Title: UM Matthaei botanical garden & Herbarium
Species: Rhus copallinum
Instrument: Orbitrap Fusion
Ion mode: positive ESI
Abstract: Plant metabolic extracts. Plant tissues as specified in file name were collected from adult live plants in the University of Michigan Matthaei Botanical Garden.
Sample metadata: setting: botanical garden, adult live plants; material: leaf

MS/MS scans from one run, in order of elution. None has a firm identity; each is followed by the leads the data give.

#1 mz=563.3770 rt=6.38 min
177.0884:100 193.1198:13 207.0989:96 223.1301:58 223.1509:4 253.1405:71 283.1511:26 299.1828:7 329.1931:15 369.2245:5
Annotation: Candidate ion formulas, none certain: C27H56NaO10+ 0.52. If right, neutral C27H56O10, [M+Na]+. Under C27H56NaO10+: assigned ions: 329.1931 C15H30NaO6+, 299.1828 C14H28NaO5+.

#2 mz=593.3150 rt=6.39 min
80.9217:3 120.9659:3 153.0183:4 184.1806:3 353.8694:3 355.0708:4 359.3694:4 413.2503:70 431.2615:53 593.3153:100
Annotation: Losses from the precursor: C6H10O5 to 431.2615, C6H12O6 to 413.2503. Candidate ion formulas, none certain: C32H49O8S+ 0.13.

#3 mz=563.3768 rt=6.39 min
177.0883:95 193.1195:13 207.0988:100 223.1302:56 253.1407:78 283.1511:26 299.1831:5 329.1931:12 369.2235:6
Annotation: Candidate ion formulas, none certain: C27H56NaO10+ 0.56. If right, neutral C27H56O10, [M+Na]+. Under C27H56NaO10+: main product ions: 329.1931 C15H30NaO6+, 299.1831 C14H28NaO5+.

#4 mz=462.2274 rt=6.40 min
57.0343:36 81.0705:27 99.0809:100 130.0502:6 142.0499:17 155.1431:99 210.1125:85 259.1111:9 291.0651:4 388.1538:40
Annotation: Tentative composition C28H32NO5+. (p = 0.51).
Annotated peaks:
57.0343: C3H5O+
81.0705: C6H9+
99.0809: C6H11O+
130.0502: C5H8NO3+
142.0499: C6H8NO3+
155.1431: C10H19O+
210.1125: C11H16NO3+
259.1111: C19H15O+
291.0651: C18H11O4+
388.1538: C24H22NO4+

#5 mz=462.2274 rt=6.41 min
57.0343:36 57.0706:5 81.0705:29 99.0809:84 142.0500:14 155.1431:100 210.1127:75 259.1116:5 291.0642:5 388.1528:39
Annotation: Tentative composition C28H32NO5+. (p = 0.51).
Annotated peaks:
57.0343: C3H5O+
57.0706: C4H9+
81.0705: C6H9+
99.0809: C6H11O+
142.0500: C6H8NO3+
155.1431: C10H19O+
210.1127: C11H16NO3+
259.1116: C19H15O+
291.0642: C18H11O4+
388.1528: C24H22NO4+

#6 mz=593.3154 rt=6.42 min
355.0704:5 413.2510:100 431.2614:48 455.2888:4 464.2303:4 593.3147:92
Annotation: Losses from the precursor: C6H10O5 to 431.2614, C6H12O6 to 413.2510.

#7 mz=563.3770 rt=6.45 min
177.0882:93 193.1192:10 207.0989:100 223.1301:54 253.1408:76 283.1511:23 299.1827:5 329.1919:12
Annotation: Candidate ion formulas, none certain: C27H56NaO10+ 0.51. If right, neutral C27H56O10, [M+Na]+.

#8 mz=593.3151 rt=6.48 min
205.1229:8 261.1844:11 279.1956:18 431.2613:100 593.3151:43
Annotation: Tentative composition C32H47O10+. What was isolated is the M+2 isotope of that ion.

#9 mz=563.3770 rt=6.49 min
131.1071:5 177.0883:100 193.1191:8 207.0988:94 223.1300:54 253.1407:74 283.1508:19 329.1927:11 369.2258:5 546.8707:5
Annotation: Candidate ion formulas, none certain: C27H56NaO10+ 0.55. If right, neutral C27H56O10, [M+Na]+. Under C27H56NaO10+: fragment formulas: 329.1927 C15H30NaO6+, 131.1071 C7H15O2+.

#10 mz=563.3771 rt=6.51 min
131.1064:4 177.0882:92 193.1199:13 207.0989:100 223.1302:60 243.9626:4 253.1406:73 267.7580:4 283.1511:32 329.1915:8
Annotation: Unknown.

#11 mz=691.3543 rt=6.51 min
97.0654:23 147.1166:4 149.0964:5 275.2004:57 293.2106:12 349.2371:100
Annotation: Tentative composition C33H55O15+. (p = 0.74).
Annotated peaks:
97.0654: C6H9O+
147.1166: C11H15+
149.0964: C10H13O+
275.2004: C18H27O2+
293.2106: C18H29O3+
349.2371: C21H33O4+

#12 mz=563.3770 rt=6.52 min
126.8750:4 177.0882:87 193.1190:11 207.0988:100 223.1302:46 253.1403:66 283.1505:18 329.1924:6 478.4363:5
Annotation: Candidate ion formulas, none certain: C27H56NaO10+ 0.57. If right, neutral C27H56O10, [M+Na]+.

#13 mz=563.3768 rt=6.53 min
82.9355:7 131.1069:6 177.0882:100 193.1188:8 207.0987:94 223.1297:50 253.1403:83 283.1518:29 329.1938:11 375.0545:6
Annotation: Candidate ion formulas, none certain: C27H56NaO10+ 0.56. If right, neutral C27H56O10, [M+Na]+. Under C27H56NaO10+: fragment formulas: 329.1938 C15H30NaO6+, 131.1069 C7H15O2+.

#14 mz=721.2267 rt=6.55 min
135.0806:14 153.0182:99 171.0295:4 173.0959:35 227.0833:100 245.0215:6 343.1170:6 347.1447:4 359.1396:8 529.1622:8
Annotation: By mass alone: 135.0806 C9H11O+. Candidate ion formulas, none certain: C34H42O15P+ 0.20.

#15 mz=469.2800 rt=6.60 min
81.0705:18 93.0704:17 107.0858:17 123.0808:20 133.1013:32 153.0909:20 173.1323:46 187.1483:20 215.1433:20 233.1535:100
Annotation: Tentative composition C25H41O8+. (p = 0.74).
Annotated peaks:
81.0705: C6H9+
93.0704: C7H9+
107.0858: C8H11+
123.0808: C8H11O+
133.1013: C10H13+
153.0909: C9H13O2+
173.1323: C13H17+
187.1483: C14H19+
215.1433: C15H19O+
233.1535: C15H21O2+

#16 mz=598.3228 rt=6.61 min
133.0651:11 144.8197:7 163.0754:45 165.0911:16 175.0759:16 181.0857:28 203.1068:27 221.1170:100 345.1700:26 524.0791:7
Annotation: Candidate ion formulas, none certain: C30H48NO11+ 0.68. Under C30H48NO11+: peaks explained: 345.1700 C20H25O5+, 221.1170 C13H17O3+, 203.1068 C13H15O2+, 181.0857 C10H13O3+, 175.0759 C11H11O2+, 165.0911 C10H13O2+, 163.0754 C10H11O2+, 133.0651 C9H9O+.

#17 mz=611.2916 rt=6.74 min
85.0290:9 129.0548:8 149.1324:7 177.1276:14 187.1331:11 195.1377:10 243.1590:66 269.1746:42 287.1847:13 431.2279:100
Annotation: Losses from the precursor: C6H12O6 to 431.2279, C12H20O10 to 287.1847. By mass alone: 149.1324 C11H17+, 129.0548 C6H9O3+, 85.0290 C4H5O2+. Candidate ion formulas, none certain: C28H51O10S2+ 0.23.

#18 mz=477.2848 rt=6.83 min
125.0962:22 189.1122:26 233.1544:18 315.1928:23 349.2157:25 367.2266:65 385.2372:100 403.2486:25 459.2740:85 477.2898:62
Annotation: Losses from the precursor: H2O to 459.2740. By mass alone: 125.0962 C8H13O+. Candidate ion formulas, none certain: C28H37N4O3+ 0.08.

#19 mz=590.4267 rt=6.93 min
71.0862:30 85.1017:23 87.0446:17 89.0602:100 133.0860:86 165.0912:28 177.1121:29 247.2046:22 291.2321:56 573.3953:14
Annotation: [M+NH4]+ of C31H56O9; a weak lead is CCCCCCCCCc1ccc(OCCOCCOCCOCCOCCOCCOCCOCCO)cc1 or something close to it. (p = 0.52).
Annotated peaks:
71.0862: C5H11+
85.1017: C6H13+
87.0446: C4H7O2+
165.0912: C10H13O2+
247.2046: C17H27O+
291.2321: C19H31O2+
Chance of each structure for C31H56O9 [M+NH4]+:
30% CCCCCCCCCc1ccc(OCCOCCOCCOCCOCCOCCOCCOCCO)cc1
20% CCCCCCC(C)(C)c1ccc(OCCOCCOCCOCCOCCOCCOCCOCCO)cc1
50% something else

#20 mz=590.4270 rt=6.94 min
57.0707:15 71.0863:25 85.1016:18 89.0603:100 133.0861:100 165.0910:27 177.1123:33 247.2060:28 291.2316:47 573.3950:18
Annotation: [M+NH4]+ of C31H56O9; a weak lead is CCCCCCCCCc1ccc(OCCOCCOCCOCCOCCOCCOCCOCCO)cc1 or something close to it. (p = 0.52).
Annotated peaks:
57.0707: C4H9+
71.0863: C5H11+
85.1016: C6H13+
165.0910: C10H13O2+
247.2060: C17H27O+
291.2316: C19H31O2+
Chance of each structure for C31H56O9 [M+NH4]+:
42% CCCCCCCCCc1ccc(OCCOCCOCCOCCOCCOCCOCCOCCO)cc1
7% CCCCCCC(C)(C)c1ccc(OCCOCCOCCOCCOCCOCCOCCOCCO)cc1
3% CCC(C)CCC(CC)c1ccc(OCCOCCOCCOCCOCCOCCOCCOCCO)cc1
48% something else

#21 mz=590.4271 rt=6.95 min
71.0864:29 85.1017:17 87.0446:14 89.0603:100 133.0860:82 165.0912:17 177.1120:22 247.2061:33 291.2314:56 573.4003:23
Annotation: [M+NH4]+ of C31H56O9; a weak lead is CCCCCCCCCc1ccc(OCCOCCOCCOCCOCCOCCOCCOCCO)cc1 or something close to it. (p = 0.53).
Annotated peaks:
71.0864: C5H11+
85.1017: C6H13+
87.0446: C4H7O2+
165.0912: C10H13O2+
247.2061: C17H27O+
291.2314: C19H31O2+
573.4003: C31H57O9+
Chance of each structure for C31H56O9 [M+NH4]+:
42% CCCCCCCCCc1ccc(OCCOCCOCCOCCOCCOCCOCCOCCO)cc1
7% CCCCCCC(C)(C)c1ccc(OCCOCCOCCOCCOCCOCCOCCOCCO)cc1
3% CCC(C)CCC(CC)c1ccc(OCCOCCOCCOCCOCCOCCOCCOCCO)cc1
48% something else

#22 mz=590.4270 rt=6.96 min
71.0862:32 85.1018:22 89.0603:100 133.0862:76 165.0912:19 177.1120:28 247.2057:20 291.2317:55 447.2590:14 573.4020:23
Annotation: [M+NH4]+ of C31H56O9; a weak lead is CCCCCCCCCc1ccc(OCCOCCOCCOCCOCCOCCOCCOCCO)cc1 or something close to it. Likely class: Phenol ethers. (p = 0.53).
Annotated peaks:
71.0862: C5H11+
85.1018: C6H13+
165.0912: C10H13O2+
247.2057: C17H27O+
291.2317: C19H31O2+
447.2590: C22H39O9+
573.4020: C31H57O9+
Chance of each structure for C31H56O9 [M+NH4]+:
42% CCCCCCCCCc1ccc(OCCOCCOCCOCCOCCOCCOCCOCCO)cc1
7% CCCCCCC(C)(C)c1ccc(OCCOCCOCCOCCOCCOCCOCCOCCO)cc1
3% CCC(C)CCC(CC)c1ccc(OCCOCCOCCOCCOCCOCCOCCOCCO)cc1
48% something else

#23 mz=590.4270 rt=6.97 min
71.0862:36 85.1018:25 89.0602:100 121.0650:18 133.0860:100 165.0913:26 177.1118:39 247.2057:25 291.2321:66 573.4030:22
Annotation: [M+NH4]+ of C31H56O9; a weak lead is CCCCCCCCCc1ccc(OCCOCCOCCOCCOCCOCCOCCOCCO)cc1 or something close to it. (p = 0.53).
Annotated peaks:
71.0862: C5H11+
85.1018: C6H13+
121.0650: C8H9O+
165.0913: C10H13O2+
247.2057: C17H27O+
291.2321: C19H31O2+
573.4030: C31H57O9+
Chance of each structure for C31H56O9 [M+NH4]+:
42% CCCCCCCCCc1ccc(OCCOCCOCCOCCOCCOCCOCCOCCO)cc1
7% CCCCCCC(C)(C)c1ccc(OCCOCCOCCOCCOCCOCCOCCOCCO)cc1
3% CCC(C)CCC(CC)c1ccc(OCCOCCOCCOCCOCCOCCOCCOCCO)cc1
48% something else

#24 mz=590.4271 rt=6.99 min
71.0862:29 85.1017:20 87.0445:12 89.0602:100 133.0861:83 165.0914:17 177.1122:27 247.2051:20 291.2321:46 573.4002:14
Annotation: [M+NH4]+ of C31H56O9; a weak lead is CCCCCCCCCc1ccc(OCCOCCOCCOCCOCCOCCOCCOCCO)cc1 or something close to it. Likely class: Phenol ethers. (p = 0.52).
Annotated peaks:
71.0862: C5H11+
85.1017: C6H13+
87.0445: C4H7O2+
165.0914: C10H13O2+
247.2051: C17H27O+
291.2321: C19H31O2+
573.4002: C31H57O9+
Chance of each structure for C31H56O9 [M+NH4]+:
30% CCCCCCCCCc1ccc(OCCOCCOCCOCCOCCOCCOCCOCCO)cc1
20% CCCCCCC(C)(C)c1ccc(OCCOCCOCCOCCOCCOCCOCCOCCO)cc1
50% something else

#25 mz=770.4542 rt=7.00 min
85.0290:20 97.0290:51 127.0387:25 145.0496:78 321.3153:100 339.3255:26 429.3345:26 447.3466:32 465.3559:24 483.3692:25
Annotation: [M+NH4]+ of C36H64O16; probably Emmyguyacin A, CCCCCC(CCCCCCCCCCCCCCCC(=O)OC1C(O)C(CO)OC(OC2OC(CO)C(O)C(O)C2O)C1O)OC(=O)C(=O)O or a near isomer. (p = 0.70).
Annotated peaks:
85.0290: C4H5O2+
97.0290: C5H5O2+
127.0387: C6H7O3+
145.0496: C6H9O4+
321.3153: C22H41O+
339.3255: C22H43O2+
465.3559: C28H49O5+
483.3692: C28H51O6+
Chance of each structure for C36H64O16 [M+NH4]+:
70% Emmyguyacin A, CCCCCC(CCCCCCCCCCCCCCCC(=O)OC1C(O)C(CO)OC(OC2OC(CO)C(O)C(O)C2O)C1O)OC(=O)C(=O)O
30% something else

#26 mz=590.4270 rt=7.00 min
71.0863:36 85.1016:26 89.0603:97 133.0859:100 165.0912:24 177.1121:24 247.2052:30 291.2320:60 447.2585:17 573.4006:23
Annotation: [M+NH4]+ of C31H56O9; a weak lead is CCCCCCCCCc1ccc(OCCOCCOCCOCCOCCOCCOCCOCCO)cc1 or something close to it. Likely class: Phenol ethers. (p = 0.53).
Annotated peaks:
71.0863: C5H11+
85.1016: C6H13+
165.0912: C10H13O2+
247.2052: C17H27O+
291.2320: C19H31O2+
447.2585: C22H39O9+
573.4006: C31H57O9+
Chance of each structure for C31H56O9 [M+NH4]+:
42% CCCCCCCCCc1ccc(OCCOCCOCCOCCOCCOCCOCCOCCO)cc1
7% CCCCCCC(C)(C)c1ccc(OCCOCCOCCOCCOCCOCCOCCOCCO)cc1
3% CCC(C)CCC(CC)c1ccc(OCCOCCOCCOCCOCCOCCOCCOCCO)cc1
48% something else

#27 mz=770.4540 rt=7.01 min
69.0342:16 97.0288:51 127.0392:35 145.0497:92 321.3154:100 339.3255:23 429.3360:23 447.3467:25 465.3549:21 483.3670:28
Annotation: [M+NH4]+ of C36H64O16; probably Emmyguyacin A, CCCCCC(CCCCCCCCCCCCCCCC(=O)OC1C(O)C(CO)OC(OC2OC(CO)C(O)C(O)C2O)C1O)OC(=O)C(=O)O or a near isomer. (p = 0.71).
Annotated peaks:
69.0342: C4H5O+
97.0288: C5H5O2+
127.0392: C6H7O3+
145.0497: C6H9O4+
321.3154: C22H41O+
339.3255: C22H43O2+
483.3670: C28H51O6+
Chance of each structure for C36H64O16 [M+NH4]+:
71% Emmyguyacin A, CCCCCC(CCCCCCCCCCCCCCCC(=O)OC1C(O)C(CO)OC(OC2OC(CO)C(O)C(O)C2O)C1O)OC(=O)C(=O)O
29% something else

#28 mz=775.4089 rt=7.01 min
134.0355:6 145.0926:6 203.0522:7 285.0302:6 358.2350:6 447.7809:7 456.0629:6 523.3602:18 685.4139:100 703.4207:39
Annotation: [M+Na]+ of C36H64O16; a weak lead is Emmyguyacin A, CCCCCC(CCCCCCCCCCCCCCCC(=O)OC1C(O)C(CO)OC(OC2OC(CO)C(O)C(O)C2O)C1O)OC(=O)C(=O)O or something close to it. (p = 0.65).
Annotated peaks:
203.0522: C6H12NaO6+
523.3602: C28H52NaO7+
Chance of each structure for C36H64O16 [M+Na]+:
65% Emmyguyacin A, CCCCCC(CCCCCCCCCCCCCCCC(=O)OC1C(O)C(CO)OC(OC2OC(CO)C(O)C(O)C2O)C1O)OC(=O)C(=O)O
35% something else

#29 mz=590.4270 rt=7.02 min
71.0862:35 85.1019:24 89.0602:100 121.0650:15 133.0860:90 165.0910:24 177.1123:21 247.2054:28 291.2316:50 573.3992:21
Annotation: [M+NH4]+ of C31H56O9; a weak lead is CCCCCCCCCc1ccc(OCCOCCOCCOCCOCCOCCOCCOCCO)cc1 or something close to it. (p = 0.53).
Annotated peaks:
71.0862: C5H11+
85.1019: C6H13+
121.0650: C8H9O+
165.0910: C10H13O2+
247.2054: C17H27O+
291.2316: C19H31O2+
573.3992: C31H57O9+
Chance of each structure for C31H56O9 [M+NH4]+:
42% CCCCCCCCCc1ccc(OCCOCCOCCOCCOCCOCCOCCOCCO)cc1
7% CCCCCCC(C)(C)c1ccc(OCCOCCOCCOCCOCCOCCOCCOCCO)cc1
3% CCC(C)CCC(CC)c1ccc(OCCOCCOCCOCCOCCOCCOCCOCCO)cc1
48% something else

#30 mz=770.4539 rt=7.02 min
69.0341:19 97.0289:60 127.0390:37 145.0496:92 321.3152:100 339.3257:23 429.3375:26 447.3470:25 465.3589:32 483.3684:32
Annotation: [M+NH4]+ of C36H64O16; probably Emmyguyacin A, CCCCCC(CCCCCCCCCCCCCCCC(=O)OC1C(O)C(CO)OC(OC2OC(CO)C(O)C(O)C2O)C1O)OC(=O)C(=O)O or a near isomer. (p = 0.71).
Annotated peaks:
69.0341: C4H5O+
97.0289: C5H5O2+
127.0390: C6H7O3+
145.0496: C6H9O4+
321.3152: C22H41O+
339.3257: C22H43O2+
465.3589: C28H49O5+
483.3684: C28H51O6+
Chance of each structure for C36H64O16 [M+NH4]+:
71% Emmyguyacin A, CCCCCC(CCCCCCCCCCCCCCCC(=O)OC1C(O)C(CO)OC(OC2OC(CO)C(O)C(O)C2O)C1O)OC(=O)C(=O)O
29% something else

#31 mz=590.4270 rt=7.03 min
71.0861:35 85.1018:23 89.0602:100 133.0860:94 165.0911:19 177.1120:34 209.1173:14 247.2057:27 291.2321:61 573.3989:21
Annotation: [M+NH4]+ of C31H56O9; a weak lead is CCCCCCCCCc1ccc(OCCOCCOCCOCCOCCOCCOCCOCCO)cc1 or something close to it. (p = 0.53).
Annotated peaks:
71.0861: C5H11+
85.1018: C6H13+
165.0911: C10H13O2+
209.1173: C12H17O3+
247.2057: C17H27O+
291.2321: C19H31O2+
573.3989: C31H57O9+
Chance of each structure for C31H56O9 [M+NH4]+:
42% CCCCCCCCCc1ccc(OCCOCCOCCOCCOCCOCCOCCOCCO)cc1
7% CCCCCCC(C)(C)c1ccc(OCCOCCOCCOCCOCCOCCOCCOCCO)cc1
3% CCC(C)CCC(CC)c1ccc(OCCOCCOCCOCCOCCOCCOCCOCCO)cc1
48% something else

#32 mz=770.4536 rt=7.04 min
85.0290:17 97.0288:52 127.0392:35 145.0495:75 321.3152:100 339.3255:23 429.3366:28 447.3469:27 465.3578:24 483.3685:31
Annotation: [M+NH4]+ of C36H64O16; probably Emmyguyacin A, CCCCCC(CCCCCCCCCCCCCCCC(=O)OC1C(O)C(CO)OC(OC2OC(CO)C(O)C(O)C2O)C1O)OC(=O)C(=O)O or a near isomer. (p = 0.71).
Annotated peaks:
85.0290: C4H5O2+
97.0288: C5H5O2+
127.0392: C6H7O3+
145.0495: C6H9O4+
321.3152: C22H41O+
339.3255: C22H43O2+
465.3578: C28H49O5+
483.3685: C28H51O6+
Chance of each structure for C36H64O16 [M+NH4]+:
71% Emmyguyacin A, CCCCCC(CCCCCCCCCCCCCCCC(=O)OC1C(O)C(CO)OC(OC2OC(CO)C(O)C(O)C2O)C1O)OC(=O)C(=O)O
29% something else

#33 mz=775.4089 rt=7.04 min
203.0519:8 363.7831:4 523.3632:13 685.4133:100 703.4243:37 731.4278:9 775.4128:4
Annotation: [M+Na]+ of C36H64O16; a weak lead is Emmyguyacin A, CCCCCC(CCCCCCCCCCCCCCCC(=O)OC1C(O)C(CO)OC(OC2OC(CO)C(O)C(O)C2O)C1O)OC(=O)C(=O)O or something close to it. (p = 0.67).
Annotated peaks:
203.0519: C6H12NaO6+
775.4128: C36H64NaO16+ (precursor)
Chance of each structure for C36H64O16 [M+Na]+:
67% Emmyguyacin A, CCCCCC(CCCCCCCCCCCCCCCC(=O)OC1C(O)C(CO)OC(OC2OC(CO)C(O)C(O)C2O)C1O)OC(=O)C(=O)O
33% something else

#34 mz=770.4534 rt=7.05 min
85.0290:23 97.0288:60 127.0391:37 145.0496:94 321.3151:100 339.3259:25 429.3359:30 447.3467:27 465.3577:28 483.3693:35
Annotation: [M+NH4]+ of C36H64O16; probably Emmyguyacin A, CCCCCC(CCCCCCCCCCCCCCCC(=O)OC1C(O)C(CO)OC(OC2OC(CO)C(O)C(O)C2O)C1O)OC(=O)C(=O)O or a near isomer. (p = 0.71).
Annotated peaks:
85.0290: C4H5O2+
97.0288: C5H5O2+
127.0391: C6H7O3+
145.0496: C6H9O4+
321.3151: C22H41O+
339.3259: C22H43O2+
465.3577: C28H49O5+
483.3693: C28H51O6+
Chance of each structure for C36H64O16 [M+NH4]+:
71% Emmyguyacin A, CCCCCC(CCCCCCCCCCCCCCCC(=O)OC1C(O)C(CO)OC(OC2OC(CO)C(O)C(O)C2O)C1O)OC(=O)C(=O)O
29% something else
